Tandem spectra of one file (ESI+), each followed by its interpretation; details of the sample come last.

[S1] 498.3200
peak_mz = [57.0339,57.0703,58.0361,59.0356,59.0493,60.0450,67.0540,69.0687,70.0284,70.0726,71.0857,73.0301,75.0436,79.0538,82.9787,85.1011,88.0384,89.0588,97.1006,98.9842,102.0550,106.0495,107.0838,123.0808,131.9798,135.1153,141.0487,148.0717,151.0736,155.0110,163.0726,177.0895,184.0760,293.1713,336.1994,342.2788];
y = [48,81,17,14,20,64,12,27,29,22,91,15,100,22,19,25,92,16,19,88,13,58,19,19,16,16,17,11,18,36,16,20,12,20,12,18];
ion = ["C3H5O+","C4H9+","","","C3H7O+","C2H6NO+","C5H7+","","C3H4NO+","","C5H11+","","C3H7O2+","C6H7+","","C6H13+","C3H6NO2+","C4H9O2+","C7H13+","H4O4P+","C4H8NO2+","C3H8NO3+","","C8H11O+","","","","","","C3H8O5P+","","","C12H10NO+","","",""]
Interpretation: Tentatively the lipid LPS O-17:0 (C23H48NO8P, [M+H]+). A better scan would help confirm this. tR 5.5 min.

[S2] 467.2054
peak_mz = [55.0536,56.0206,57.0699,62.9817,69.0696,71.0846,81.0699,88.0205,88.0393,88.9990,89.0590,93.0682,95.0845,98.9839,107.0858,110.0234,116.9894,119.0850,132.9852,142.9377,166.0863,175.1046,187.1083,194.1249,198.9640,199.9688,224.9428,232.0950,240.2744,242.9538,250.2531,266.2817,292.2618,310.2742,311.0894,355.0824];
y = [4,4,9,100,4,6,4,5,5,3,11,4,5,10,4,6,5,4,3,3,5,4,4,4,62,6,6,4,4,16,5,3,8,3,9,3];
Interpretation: By mass alone: 110.0234 C5H4NO2+, 89.0590 C4H9O2+, 88.0393 C3H6NO2+, 71.0846 C5H11+, 57.0699 C4H9+. tR 5.7 min.

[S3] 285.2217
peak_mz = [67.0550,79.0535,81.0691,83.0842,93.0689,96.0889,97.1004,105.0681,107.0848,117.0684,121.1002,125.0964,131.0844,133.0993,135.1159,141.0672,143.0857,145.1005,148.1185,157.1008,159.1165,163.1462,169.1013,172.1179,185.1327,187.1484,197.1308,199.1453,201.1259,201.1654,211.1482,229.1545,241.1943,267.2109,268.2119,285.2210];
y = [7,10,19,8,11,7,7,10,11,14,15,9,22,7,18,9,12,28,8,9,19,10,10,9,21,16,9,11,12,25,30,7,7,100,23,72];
ion = ["C5H7+","C6H7+","C6H9+","","C7H9+ (loss of C13H20O)","","C7H13+ (loss of C13H16O)","","C8H11+ (loss of C12H18O)","","C9H13+ (loss of C11H16O)","C8H13O+ (loss of C12H16)","","","C10H15+ (loss of C10H14O)","","C11H11+ (loss of C9H18O)","C11H13+ (loss of C9H16O)","","C12H13+ (loss of C8H16O)","C12H15+ (loss of C8H14O)","","C13H13+ (loss of C7H16O)","","C14H17+ (loss of C6H12O)","C14H19+ (loss of C6H10O)","","","","","C16H19+ (loss of C4H10O)","","C18H25+ (loss of C2H4O)","C20H27+ (loss of H2O)","","C20H29O+ (precursor)"]
Interpretation: Tentatively the lipid FA 20:5 (C20H30O2, [M+H-H2O]+). tR 5.8 min.

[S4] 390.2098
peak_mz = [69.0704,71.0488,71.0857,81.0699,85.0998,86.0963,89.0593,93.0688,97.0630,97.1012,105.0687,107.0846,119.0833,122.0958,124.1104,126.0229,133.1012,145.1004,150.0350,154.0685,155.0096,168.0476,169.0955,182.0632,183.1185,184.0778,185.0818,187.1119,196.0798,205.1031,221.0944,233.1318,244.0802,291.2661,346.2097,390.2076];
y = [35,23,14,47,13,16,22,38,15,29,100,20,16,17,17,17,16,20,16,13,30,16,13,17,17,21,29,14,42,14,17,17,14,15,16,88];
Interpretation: By mass alone: 145.1004 C11H13+, 133.1012 C10H13+, 122.0958 C8H12N+, 107.0846 C8H11+, 97.1012 C7H13+, 89.0593 C4H9O2+, 86.0963 C5H12N+, 81.0699 C6H9+, 71.0857 C5H11+, 69.0704 C5H9+. Commonly read as 89.0593 (polyethylene glycol unit), 86.0963 (leucine or isoleucine immonium), though other structures fit. tR 5.9 min.

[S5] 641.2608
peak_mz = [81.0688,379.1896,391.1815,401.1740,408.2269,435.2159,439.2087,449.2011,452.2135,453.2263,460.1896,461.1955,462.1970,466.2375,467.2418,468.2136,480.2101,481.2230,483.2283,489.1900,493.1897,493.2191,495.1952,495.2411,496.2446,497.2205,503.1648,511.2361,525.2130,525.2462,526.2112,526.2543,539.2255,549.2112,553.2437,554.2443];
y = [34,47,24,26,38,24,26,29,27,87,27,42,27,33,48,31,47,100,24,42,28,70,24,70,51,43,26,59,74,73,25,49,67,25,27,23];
ion = ["C6H9+","","","","C24H30N3O3+","","","","","","C31H26NO3+ (loss of C4H11N3O5)","","C33H24N3+ (loss of C2H13NO8)","C31H32NO3+ (loss of C4H5N3O5)","","C25H30N3O6+ (loss of C10H7NO2)","C26H30N3O6+ (loss of C9H7NO2)","","","","C34H25N2O2+ (loss of CH12N2O6)","C29H33O7+ (loss of C6H4N4O)","C33H25N3O2+•","C30H31N4O3+ (loss of C5H6O5)","","","","C30H31N4O4+ (loss of C5H6O4)","C30H29N4O5+ (loss of C5H8O3)","","C34H28N3O3+ (loss of CH9NO5)","C31H34N4O4+•","","C32H29N4O5+ (loss of C3H8O3)","C32H33N4O5+ (loss of C3H4O3)",""]
Interpretation: C35H37N4O8+; most likely C35H36N4O8 as [M+H]+. No structure assigned. Likely class: Tetrapyrroles and derivatives. A better scan would help confirm this. tR 5.9 min.

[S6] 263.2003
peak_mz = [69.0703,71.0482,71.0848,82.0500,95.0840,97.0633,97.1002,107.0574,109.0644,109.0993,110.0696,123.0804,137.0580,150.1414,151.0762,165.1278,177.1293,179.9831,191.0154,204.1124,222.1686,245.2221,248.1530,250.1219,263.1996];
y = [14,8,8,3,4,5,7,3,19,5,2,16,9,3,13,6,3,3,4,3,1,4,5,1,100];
ion = ["C5H9+ (loss of C12H18O2)","C4H7O+ (loss of C13H20O)","C5H11+ (loss of C12H16O2)","","","","C7H13+ (loss of C10H14O2)","","C7H9O+ (loss of C10H18O)","","","C8H11O+ (loss of C9H16O)","","","C9H11O2+ (loss of C8H16)","C11H17O+ (loss of C6H10O)","","","","","","","","","C17H27O2+ (precursor)"]
Interpretation: Ion formula probably C17H27O2+. tR 6.0 min.

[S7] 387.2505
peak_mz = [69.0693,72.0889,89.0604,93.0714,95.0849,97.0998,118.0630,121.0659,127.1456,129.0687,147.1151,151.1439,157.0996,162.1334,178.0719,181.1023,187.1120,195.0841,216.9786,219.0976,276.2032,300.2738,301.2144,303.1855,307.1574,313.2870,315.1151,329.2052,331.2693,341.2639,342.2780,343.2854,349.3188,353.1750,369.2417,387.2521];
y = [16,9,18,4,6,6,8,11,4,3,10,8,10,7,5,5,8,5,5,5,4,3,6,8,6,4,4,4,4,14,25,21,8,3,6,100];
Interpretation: Ion formula probably C22H36NaO4+. tR 6.0 min.

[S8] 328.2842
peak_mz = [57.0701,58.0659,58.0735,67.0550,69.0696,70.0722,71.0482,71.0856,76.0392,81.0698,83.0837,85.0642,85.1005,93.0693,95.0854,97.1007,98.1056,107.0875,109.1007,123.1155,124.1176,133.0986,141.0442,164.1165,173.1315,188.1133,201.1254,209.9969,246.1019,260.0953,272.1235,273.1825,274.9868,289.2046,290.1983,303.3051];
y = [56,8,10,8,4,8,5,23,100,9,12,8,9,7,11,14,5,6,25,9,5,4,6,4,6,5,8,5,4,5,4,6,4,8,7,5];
ion = ["C4H9+","C3H8N+","","C5H7+","C5H9+","","C4H7O+","C5H11+","C2H6NO2+","C6H9+","","C5H9O+","C6H13+","C7H9+","C7H11+","C7H13+","","","C8H13+","","","","","","C13H17+ (loss of C6H21NO3)","","","","","","","","","","",""]
Interpretation: C19H38NO3+; most likely C19H37NO3 as [M+H]+. No structure assigned. Likely class: Carboxylic acids and derivatives. tR 6.0 min.
Structure candidates for C19H37NO3 [M+H]+, most likely first: Margaroylglycine, CCCCCCCCCCCCCCCCC(=O)NCC(=O)O: 21%; something else: 79%

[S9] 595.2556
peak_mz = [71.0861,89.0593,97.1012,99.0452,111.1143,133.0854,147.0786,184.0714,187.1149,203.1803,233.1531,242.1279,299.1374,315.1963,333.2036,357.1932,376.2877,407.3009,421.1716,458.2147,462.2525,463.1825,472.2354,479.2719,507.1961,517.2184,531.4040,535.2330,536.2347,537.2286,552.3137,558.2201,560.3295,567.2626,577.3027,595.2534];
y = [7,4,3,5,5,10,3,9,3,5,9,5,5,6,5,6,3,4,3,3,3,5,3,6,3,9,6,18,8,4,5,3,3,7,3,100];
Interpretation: Precursor loses CO to 567.2626, C2H4O2 to 535.2330. By mass alone: 97.1012 C7H13+, 89.0593 C4H9O2+, 71.0861 C5H11+. Commonly read as 89.0593 (polyethylene glycol unit), though other structures fit. tR 6.0 min.

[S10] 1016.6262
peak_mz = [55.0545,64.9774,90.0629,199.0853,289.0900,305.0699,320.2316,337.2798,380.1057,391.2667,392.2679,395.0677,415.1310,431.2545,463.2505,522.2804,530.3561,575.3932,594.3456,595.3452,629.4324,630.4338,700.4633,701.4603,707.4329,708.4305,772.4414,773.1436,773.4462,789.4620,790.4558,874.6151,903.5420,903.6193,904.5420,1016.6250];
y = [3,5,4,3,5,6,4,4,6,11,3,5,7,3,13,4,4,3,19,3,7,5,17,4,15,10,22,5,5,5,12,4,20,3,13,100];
ion = ["C4H7+","","","C10H9N5+•","","","","C15H37N4O4+","","","","","","","","","","","","","","","","","","","","","","","","","","C48H83N6O10+ (loss of C2H4NNaO3)","","C50H87N7NaO13+ (precursor)"]
Interpretation: C50H87N7NaO13+; most likely C50H87N7O13 as [M+Na]+. No structure assigned. Likely class: Peptidomimetics. tR 6.2 min.

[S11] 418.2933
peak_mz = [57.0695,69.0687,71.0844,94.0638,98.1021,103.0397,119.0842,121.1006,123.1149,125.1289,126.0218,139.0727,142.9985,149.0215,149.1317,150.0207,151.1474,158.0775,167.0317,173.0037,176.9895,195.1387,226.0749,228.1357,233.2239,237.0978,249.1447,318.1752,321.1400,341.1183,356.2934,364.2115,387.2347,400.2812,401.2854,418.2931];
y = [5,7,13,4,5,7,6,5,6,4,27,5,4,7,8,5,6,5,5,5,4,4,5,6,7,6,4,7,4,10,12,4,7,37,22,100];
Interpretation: Precursor loses H2O to 400.2812. By mass alone: 151.1474 C11H19+, 149.1317 C11H17+, 121.1006 C9H13+, 103.0397 C4H7O3+, 57.0695 C4H9+. tR 6.4 min.

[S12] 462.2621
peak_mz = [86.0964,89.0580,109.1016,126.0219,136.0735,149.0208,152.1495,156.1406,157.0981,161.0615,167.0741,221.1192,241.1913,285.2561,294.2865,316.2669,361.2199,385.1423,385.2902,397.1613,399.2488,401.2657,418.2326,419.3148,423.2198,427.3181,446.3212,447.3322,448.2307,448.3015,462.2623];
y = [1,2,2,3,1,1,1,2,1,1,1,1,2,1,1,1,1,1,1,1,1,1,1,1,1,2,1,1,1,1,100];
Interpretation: By mass alone: 109.1016 C8H13+, 86.0964 C5H12N+. Commonly read as 86.0964 (leucine or isoleucine immonium), though other structures fit. tR 6.5 min.

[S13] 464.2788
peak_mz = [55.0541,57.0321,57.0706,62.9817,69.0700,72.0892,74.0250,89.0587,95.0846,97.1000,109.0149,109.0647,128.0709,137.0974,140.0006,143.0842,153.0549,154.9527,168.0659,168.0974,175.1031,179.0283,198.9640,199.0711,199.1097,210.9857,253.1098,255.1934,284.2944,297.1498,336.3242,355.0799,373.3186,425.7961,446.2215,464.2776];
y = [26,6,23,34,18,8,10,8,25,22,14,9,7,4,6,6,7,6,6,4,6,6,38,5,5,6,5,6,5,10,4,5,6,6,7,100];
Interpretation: By mass alone: 168.0659 C8H10NO3+, 153.0549 C8H9O3+, 128.0709 C6H10NO2+, 95.0846 C7H11+, 69.0700 C5H9+, 57.0706 C4H9+, 55.0541 C4H7+. tR 6.6 min.

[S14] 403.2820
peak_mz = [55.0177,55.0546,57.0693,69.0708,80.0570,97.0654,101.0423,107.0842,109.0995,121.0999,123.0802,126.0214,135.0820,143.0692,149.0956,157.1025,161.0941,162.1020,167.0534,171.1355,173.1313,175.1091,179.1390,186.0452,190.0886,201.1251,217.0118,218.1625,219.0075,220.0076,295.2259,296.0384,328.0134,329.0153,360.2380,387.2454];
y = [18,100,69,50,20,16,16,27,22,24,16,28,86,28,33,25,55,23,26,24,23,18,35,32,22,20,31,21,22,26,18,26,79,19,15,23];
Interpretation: By mass alone: 162.1020 C9H12N3+, 97.0654 C6H9O+, 57.0693 C4H9+, 55.0546 C4H7+, 55.0177 C3H3O+. tR 6.8 min.

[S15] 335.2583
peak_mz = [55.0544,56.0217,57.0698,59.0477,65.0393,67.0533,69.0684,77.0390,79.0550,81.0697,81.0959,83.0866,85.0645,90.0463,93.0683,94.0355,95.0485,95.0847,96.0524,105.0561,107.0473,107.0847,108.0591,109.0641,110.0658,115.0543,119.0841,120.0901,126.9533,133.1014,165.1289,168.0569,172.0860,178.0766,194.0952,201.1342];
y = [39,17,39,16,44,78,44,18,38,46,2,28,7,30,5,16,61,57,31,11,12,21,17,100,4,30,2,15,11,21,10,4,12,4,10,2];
ion = ["C4H7+","","C4H9+","","C5H5+","C5H7+","","C6H5+","C6H7+","C6H9+","","","C5H9O+","C7H6+•","","","C6H7O+","C7H11+","","","","C8H11+","","C7H9O+","","C9H7+","","","","C10H13+","","","","","",""]
Interpretation: C21H35O3+; most likely C21H34O3 as [M+H]+. No structure assigned. tR 7.0 min.
Structure candidates for C21H34O3 [M+H]+, most likely first: 3-[(Z)-hexadec-7-enyl]-4-methylfuran-2,5-dione, CCCCCCCCC=CCCCCCCC1=C(C)C(=O)OC1=O: 38%; Dictyopyrone B, CC=CCCCCCCCCCCC(=O)C1=C(C)CC(C)OC1=O: 5%; something else: 57%

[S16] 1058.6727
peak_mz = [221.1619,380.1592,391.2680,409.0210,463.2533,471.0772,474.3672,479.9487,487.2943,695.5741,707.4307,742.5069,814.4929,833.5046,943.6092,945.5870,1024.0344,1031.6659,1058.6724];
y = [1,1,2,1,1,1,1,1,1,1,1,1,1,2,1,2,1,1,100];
ion = ["","","","","","","","","","","","","","","","","","C52H92N6NaO13+ (loss of HCN)","C53H93N7NaO13+ (precursor)"]
Interpretation: C53H93N7NaO13+; most likely C53H93N7O13 as [M+Na]+. No structure assigned. Likely class: Peptidomimetics. tR 7.6 min.
Structure candidates for C53H93N7O13 [M+Na]+, most likely first: CC(C)CCCCCCCCCCC1OC(=O)C(CC(C)C)NC(=O)C(CC(C)C)NC(=O)C(CC(=O)O)NC(=O)C(C(C)C)NC(=O)C(CC(C)C)NC(=O)C(CC(C)C)NC(=O)C(CCC(=O)O)NC1=O: 36%; Surfactin C, CC(C)CCCCCCCCCC1CC(O)=NC(CCC(=O)O)C(O)=NC(CC(C)C)C(O)=NC(CC(C)C)C(O)=NC(C(C)C)C(O)=NC(CC(=O)O)C(O)=NC(CC(C)C)C(O)=NC(CC(C)C)C(=O)O1: 3%; something else: 61%

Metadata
Source: Tunicata
MS platform: 6545 Q-TOF LC/MS
Preparation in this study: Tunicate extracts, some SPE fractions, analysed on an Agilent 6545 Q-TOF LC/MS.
Method: Agilent 6545 Q-TOF LC/MS
Material: tunicate
Project: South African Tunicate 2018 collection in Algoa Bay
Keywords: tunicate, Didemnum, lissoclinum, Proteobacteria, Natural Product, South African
